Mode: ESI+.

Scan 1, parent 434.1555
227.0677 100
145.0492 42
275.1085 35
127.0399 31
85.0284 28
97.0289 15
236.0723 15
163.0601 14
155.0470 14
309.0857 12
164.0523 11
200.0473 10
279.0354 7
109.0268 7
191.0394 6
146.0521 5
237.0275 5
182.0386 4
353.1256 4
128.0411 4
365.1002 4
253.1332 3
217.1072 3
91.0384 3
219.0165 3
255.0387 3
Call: Low-mass fragments fit 97.0289 C5H5O2+, 85.0284 C4H5O2+. Formula: undetermined. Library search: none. Observed at 0.5 min.

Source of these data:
Source given for the study: food metagenome
Mass spectrometer: maXis
Sample: extract: ethanol-water; material: food; method: C18 reverse phase, positive ESI, maXis Impact HD
Title: GFOP - Food - Plate1-26;28
